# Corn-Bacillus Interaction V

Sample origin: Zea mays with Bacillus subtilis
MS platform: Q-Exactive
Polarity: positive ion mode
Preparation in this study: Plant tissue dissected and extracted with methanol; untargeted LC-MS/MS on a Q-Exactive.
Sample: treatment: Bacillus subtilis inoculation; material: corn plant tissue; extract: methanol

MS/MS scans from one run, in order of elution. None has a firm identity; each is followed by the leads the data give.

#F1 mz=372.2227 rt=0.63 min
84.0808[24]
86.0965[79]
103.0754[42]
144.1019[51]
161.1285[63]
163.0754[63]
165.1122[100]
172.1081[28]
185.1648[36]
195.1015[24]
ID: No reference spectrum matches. No confident formula. Fragments with one fitting formula: 86.0965 C5H12N+, 84.0808 C5H10N+.

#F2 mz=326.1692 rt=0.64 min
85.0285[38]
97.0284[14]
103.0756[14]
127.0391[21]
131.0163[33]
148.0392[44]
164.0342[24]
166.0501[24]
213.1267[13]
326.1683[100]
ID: C13H25N3NaO5+; most likely C13H25N3O5 as [M+Na]+. No structure assigned. This ion alone may not settle the call.
Fragment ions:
- m/z 85.0285 C4H5O2+
- m/z 97.0284 C5H5O2+
- m/z 103.0756 C5H11O2+
- m/z 127.0391 C6H7O3+ loss of C7H18N3NaO2
- m/z 148.0392 C8H6NO2+ loss of C5H19N2NaO3
- m/z 164.0342 C8H6NO3+ loss of C5H19N2NaO2
- m/z 166.0501 C8H8NO3+ loss of C5H17N2NaO2
- m/z 326.1683 precursor

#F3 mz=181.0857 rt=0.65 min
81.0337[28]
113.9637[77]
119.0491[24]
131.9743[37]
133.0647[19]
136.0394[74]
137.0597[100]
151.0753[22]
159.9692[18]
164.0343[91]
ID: Composition C10H13O3+; not identified further. Much of the strong signal is not assigned to this ion.

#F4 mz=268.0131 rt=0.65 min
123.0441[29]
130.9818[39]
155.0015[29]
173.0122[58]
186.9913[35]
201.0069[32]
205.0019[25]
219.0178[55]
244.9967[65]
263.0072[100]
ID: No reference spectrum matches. No confident formula.

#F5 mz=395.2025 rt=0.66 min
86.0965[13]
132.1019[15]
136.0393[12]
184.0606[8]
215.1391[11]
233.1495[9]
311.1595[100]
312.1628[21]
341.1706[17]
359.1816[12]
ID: C16H31N2O9+; most likely C16H30N2O9 as [M+H]+. No structure assigned. Class: Carboxylic acids and derivatives.
Fragment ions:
- m/z 86.0965 C5H12N+
- m/z 132.1019 C6H14NO2+
- m/z 136.0393 C7H6NO2+
- m/z 184.0606 C8H10NO4+
- m/z 215.1391 C10H19N2O3+ loss of C6H12O6
- m/z 233.1495 C10H21N2O4+ loss of C6H10O5
- m/z 311.1595 C15H23N2O5+ loss of CH8O4
- m/z 341.1706 C16H25N2O6+ loss of 3 H2O
- m/z 359.1816 C16H27N2O7+ loss of 2 H2O

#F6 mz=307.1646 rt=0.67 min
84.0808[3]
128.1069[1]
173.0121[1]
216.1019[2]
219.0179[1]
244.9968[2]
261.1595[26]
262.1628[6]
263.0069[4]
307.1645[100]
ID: Best ion formula, uncertain: C16H23N2O4+. A better scan would help confirm this.
Fragment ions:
- m/z 84.0808 C5H10N+
- m/z 128.1069 C7H14NO+ loss of C9H9NO3
- m/z 216.1019 C13H14NO2+ loss of C3H9NO2
- m/z 261.1595 C15H21N2O2+ loss of CH2O2
- m/z 307.1645 precursor

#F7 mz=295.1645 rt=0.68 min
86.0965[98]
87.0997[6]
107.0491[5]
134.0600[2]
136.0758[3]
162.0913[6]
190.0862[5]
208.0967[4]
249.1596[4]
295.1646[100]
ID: Tentatively Ile-Tyr, CCC(C)C(N)C(=O)NC(Cc1ccc(O)cc1)C(=O)O or a related isomer (C15H22N2O4, [M+H]+). Class: Carboxylic acids and derivatives.
Ranked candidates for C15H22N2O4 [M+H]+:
- 0.15 H-Leu-Tyr-OH, CC(C)CC(N)C(=O)NC(Cc1ccc(O)cc1)C(=O)O
- 0.05 Ile-Tyr, CCC(C)C(N)C(=O)NC(Cc1ccc(O)cc1)C(=O)O
- 0.80 none of these
Fragment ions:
- m/z 86.0965 C5H12N+
- m/z 107.0491 C7H7O+ loss of C8H16N2O3
- m/z 162.0913 C10H12NO+ loss of C5H11NO3
- m/z 190.0862 C11H12NO2+ loss of C4H11NO2
- m/z 295.1646 precursor

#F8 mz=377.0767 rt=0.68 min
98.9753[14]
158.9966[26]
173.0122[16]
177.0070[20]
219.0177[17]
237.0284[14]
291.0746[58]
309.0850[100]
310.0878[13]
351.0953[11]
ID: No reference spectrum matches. Tentative formulas, best first: C12H17N4O8S+, score 0.35.

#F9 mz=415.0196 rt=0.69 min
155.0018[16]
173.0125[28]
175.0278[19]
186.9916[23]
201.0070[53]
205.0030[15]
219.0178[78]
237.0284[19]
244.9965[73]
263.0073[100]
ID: Likely metal adduct ion.

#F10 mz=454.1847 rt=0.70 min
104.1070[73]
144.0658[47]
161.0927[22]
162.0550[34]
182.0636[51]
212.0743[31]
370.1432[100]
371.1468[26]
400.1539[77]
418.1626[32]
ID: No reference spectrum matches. No confident formula. Losses from the precursor: 2 H2O to 418.1626, 3 H2O to 400.1539. Fragments with one fitting formula: 144.0658 C6H10NO3+, 104.1070 C5H14NO+.

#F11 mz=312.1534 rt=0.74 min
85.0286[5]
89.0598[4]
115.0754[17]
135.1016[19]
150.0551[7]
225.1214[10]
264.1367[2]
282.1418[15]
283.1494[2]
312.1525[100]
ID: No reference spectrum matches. No confident formula. Losses from the precursor: CH2O to 282.1418. Fragments with one fitting formula: 135.1016 C6H15O3+, 89.0598 C4H9O2+, 85.0286 C4H5O2+.

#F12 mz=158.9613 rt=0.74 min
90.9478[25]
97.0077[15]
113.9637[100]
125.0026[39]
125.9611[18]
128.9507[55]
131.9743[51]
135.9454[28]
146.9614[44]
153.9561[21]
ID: Likely inorganic or metal-containing ion.

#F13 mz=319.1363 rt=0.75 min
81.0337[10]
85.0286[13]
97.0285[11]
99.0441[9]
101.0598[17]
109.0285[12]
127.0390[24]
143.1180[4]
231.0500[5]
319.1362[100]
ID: C12H24NaO8+; most likely C12H24O8 as [M+Na]+. No structure assigned. A better scan would help confirm this.
Fragment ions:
- m/z 81.0337 C5H5O+
- m/z 85.0286 C4H5O2+
- m/z 97.0285 C5H5O2+
- m/z 99.0441 C5H7O2+
- m/z 101.0598 C5H9O2+
- m/z 109.0285 C6H5O2+
- m/z 127.0390 C6H7O3+ loss of C6H17NaO5
- m/z 319.1362 precursor

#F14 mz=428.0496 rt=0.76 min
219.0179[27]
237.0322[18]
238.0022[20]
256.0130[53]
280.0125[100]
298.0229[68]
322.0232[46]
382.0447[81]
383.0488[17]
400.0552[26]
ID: Likely metal adduct ion.

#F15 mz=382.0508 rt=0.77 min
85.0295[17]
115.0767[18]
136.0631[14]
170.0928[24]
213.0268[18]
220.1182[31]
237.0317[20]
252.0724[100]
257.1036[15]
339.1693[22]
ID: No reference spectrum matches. No confident formula.

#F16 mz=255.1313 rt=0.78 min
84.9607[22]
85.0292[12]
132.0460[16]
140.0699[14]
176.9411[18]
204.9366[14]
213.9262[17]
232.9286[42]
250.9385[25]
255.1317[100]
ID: Best ion formula, uncertain: C10H20N2NaO4+. This ion alone may not settle the call. Much of the strong signal is not assigned to this ion.

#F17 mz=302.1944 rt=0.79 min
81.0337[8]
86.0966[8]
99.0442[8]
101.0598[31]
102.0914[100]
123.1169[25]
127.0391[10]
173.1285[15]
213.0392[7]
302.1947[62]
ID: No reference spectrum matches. No confident formula. Fragments with one fitting formula: 123.1169 C9H15+, 86.0966 C5H12N+, 81.0337 C5H5O+.

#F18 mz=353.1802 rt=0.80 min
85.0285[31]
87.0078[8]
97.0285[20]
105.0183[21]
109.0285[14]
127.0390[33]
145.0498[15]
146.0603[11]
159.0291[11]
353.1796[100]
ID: C14H26N4NaO5+; most likely C14H26N4O5 as [M+Na]+. No structure assigned. This ion alone may not settle the call.
Fragment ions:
- m/z 85.0285 C4H5O2+
- m/z 87.0078 C3H3O3+
- m/z 97.0285 C5H5O2+
- m/z 105.0183 C3H5O4+
- m/z 109.0285 C6H5O2+
- m/z 127.0390 C6H7O3+
- m/z 145.0498 C6H9O4+
- m/z 146.0603 C9H8NO+
- m/z 159.0291 C6H7O5+ loss of C8H19N4Na
- m/z 353.1796 precursor

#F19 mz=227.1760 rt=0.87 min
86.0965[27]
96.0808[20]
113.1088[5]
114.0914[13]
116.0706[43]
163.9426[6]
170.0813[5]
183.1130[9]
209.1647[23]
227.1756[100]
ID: Composition C12H23N2O2+; not identified further. A better scan would help confirm this.
Fragment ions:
- m/z 86.0965 C5H12N+ loss of C7H11NO2
- m/z 96.0808 C6H10N+ loss of C6H13NO2
- m/z 114.0914 C6H12NO+ loss of C6H11NO
- m/z 116.0706 C5H10NO2+ loss of C7H13N
- m/z 183.1130 C9H15N2O2+ loss of C3H8
- m/z 209.1647 C12H21N2O+ loss of H2O
- m/z 227.1756 precursor

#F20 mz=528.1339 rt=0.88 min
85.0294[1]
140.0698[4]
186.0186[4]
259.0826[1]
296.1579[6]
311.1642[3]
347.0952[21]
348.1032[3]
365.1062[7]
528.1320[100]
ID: Tentatively DIBOA + O-Hex-Hex, O=C1C(OC2OC(CO)C(OC3OC(CO)C(O)C(O)C3O)C(O)C2O)Oc2ccccc2N1O or a related isomer (C20H27NO14, [M+Na]+). This ion alone may not settle the call.
Fragment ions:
- m/z 85.0294 C4H5O2+
- m/z 140.0698 C7H10NO2+
- m/z 259.0826 C11H15O7+
- m/z 347.0952 C12H20NaO10+ loss of C8H7NO4
- m/z 528.1320 precursor

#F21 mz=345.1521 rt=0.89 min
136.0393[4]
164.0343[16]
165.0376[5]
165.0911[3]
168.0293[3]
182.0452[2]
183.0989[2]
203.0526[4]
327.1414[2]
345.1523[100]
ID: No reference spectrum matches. No confident formula. Losses from the precursor: H2O to 327.1414.

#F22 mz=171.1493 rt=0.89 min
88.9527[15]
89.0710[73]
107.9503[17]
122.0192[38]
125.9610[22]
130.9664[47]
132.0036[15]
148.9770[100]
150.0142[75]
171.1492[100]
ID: Best ion formula, uncertain: C9H19N2O+. A better scan would help confirm this. Much of the strong signal is not assigned to this ion.

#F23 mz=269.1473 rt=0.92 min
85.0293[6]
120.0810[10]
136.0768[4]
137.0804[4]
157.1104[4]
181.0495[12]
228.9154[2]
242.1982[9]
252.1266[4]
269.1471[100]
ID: Composition C11H22N2NaO4+; not identified further. This ion alone may not settle the call.

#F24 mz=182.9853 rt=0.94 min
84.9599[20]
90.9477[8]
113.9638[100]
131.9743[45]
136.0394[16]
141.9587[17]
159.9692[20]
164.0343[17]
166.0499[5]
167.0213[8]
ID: Likely inorganic or metal-containing ion.

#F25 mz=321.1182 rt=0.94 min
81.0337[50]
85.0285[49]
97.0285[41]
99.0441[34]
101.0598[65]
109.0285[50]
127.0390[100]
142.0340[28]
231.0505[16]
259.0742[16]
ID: C13H21O9+; most likely C13H20O9 as [M+H]+. No structure assigned.
Fragment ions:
- m/z 81.0337 C5H5O+
- m/z 85.0285 C4H5O2+
- m/z 97.0285 C5H5O2+
- m/z 99.0441 C5H7O2+
- m/z 101.0598 C5H9O2+
- m/z 109.0285 C6H5O2+
- m/z 127.0390 C6H7O3+ loss of C7H14O6
- m/z 231.0505 C9H11O7+ loss of C4H10O2

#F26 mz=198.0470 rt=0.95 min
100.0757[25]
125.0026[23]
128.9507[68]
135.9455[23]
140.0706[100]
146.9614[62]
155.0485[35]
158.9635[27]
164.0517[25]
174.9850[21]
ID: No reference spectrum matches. No confident formula.

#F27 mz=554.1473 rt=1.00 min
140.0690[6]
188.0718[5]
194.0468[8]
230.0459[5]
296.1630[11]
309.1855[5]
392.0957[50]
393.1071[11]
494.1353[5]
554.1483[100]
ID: C22H29NNaO14+; most likely C22H29NO14 as [M+Na]+. No structure assigned. This ion alone may not settle the call.
Fragment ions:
- m/z 140.0690 C5H11NNaO2+
- m/z 188.0718 C11H10NO2+
- m/z 230.0459 C12H8NO4+
- m/z 392.0957 C16H19NNaO9+ loss of C6H10O5
- m/z 393.1071 C18H19NO9+•
- m/z 554.1483 precursor

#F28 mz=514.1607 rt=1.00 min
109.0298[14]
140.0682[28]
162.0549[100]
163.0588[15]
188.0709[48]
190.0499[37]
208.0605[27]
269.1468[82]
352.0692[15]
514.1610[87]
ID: Best ion formula, uncertain: C21H30NaO13+. The selected precursor is its M+1 isotope peak.

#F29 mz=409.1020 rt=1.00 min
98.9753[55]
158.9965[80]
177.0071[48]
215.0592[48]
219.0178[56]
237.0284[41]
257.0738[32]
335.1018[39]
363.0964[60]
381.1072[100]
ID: Likely metal adduct ion.

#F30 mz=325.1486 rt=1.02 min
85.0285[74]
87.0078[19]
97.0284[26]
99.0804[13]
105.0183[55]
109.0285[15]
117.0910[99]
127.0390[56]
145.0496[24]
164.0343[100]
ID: C13H25O9+; most likely C13H24O9 as [M+H]+. No structure assigned. This ion alone may not settle the call.
Fragment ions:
- m/z 85.0285 C4H5O2+
- m/z 87.0078 C3H3O3+
- m/z 97.0284 C5H5O2+
- m/z 99.0804 C6H11O+
- m/z 105.0183 C3H5O4+
- m/z 109.0285 C6H5O2+
- m/z 117.0910 C6H13O2+
- m/z 127.0390 C6H7O3+ loss of C7H18O6
- m/z 145.0496 C6H9O4+ loss of C7H16O5

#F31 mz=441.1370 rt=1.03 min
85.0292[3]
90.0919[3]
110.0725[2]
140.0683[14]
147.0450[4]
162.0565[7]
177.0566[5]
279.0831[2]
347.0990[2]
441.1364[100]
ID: Best ion formula, uncertain: C18H26NaO11+. This ion alone may not settle the call.

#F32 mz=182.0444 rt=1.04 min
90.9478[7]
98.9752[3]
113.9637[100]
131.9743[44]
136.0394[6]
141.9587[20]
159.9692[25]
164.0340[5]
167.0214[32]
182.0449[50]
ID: Best ion formula, uncertain: C8H8NO4+. A better scan would help confirm this. Much of the strong signal is not assigned to this ion.

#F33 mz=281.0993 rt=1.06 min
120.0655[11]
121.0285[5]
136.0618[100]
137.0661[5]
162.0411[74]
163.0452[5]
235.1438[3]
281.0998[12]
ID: [M+H]+ of C10H12N6O4; best candidate, uncertain: 3-hydroxy-2-(7H-purin-6-ylcarbamoylamino)butanoic acid, CC(O)C(NC(=O)Nc1ncnc2nc[nH]c12)C(=O)O.
Ranked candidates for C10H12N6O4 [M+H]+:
- 0.66 3-hydroxy-2-(7H-purin-6-ylcarbamoylamino)butanoic acid, CC(O)C(NC(=O)Nc1ncnc2nc[nH]c12)C(=O)O
- 0.34 none of these
Fragment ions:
- m/z 120.0655 C4H10NO3+ loss of C6H3N5O
- m/z 136.0618 C5H6N5+ loss of C5H7NO4
- m/z 162.0411 C6H4N5O+ loss of C4H9NO3
- m/z 281.0998 precursor

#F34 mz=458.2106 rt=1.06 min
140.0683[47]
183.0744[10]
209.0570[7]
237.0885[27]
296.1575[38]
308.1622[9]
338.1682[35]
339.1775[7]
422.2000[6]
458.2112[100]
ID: Best ion formula, uncertain: C18H33N3NaO9+. This ion alone may not settle the call.
Fragment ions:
- m/z 140.0683 C5H11NNaO2+
- m/z 183.0744 C6H12N2NaO3+
- m/z 296.1575 C12H23N3NaO4+ loss of C6H10O5
- m/z 338.1682 C14H25N3NaO5+ loss of C4H8O4
- m/z 458.2112 precursor
